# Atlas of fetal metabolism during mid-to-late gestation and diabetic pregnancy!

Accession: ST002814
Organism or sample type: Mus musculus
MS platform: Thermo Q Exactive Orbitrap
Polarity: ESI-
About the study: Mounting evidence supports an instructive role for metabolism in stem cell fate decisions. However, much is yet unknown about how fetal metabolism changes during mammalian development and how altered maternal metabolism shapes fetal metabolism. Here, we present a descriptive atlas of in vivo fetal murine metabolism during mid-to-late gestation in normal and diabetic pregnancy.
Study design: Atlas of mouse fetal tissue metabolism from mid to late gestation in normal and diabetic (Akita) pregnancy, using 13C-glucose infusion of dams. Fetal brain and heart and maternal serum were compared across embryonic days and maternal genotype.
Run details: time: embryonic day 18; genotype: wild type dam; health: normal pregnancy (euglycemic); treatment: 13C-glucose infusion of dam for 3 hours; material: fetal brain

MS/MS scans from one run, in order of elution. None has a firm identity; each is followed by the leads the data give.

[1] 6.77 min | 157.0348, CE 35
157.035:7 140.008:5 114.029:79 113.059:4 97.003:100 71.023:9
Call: Tentative composition C4H5N4O3-. The call may need more than this one scan. Much of the strong signal is not assigned to this ion.

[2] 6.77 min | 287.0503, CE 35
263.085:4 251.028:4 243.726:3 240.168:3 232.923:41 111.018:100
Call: Ion C10H11N2O8-, likely [M-H]- of C10H12N2O8; structure open. Estimated probability 0.71.
Ranked candidates for C10H12N2O8 [M-H]-: Orotidine, O=C(O)c1cc(=O)[nH]c(=O)n1C1OC(CO)C(O)C1O 0.10; something else 0.90

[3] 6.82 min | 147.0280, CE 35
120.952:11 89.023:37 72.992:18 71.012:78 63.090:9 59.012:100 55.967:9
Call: Tentative composition C5H7O5-. Much of the strong signal is not assigned to this ion.
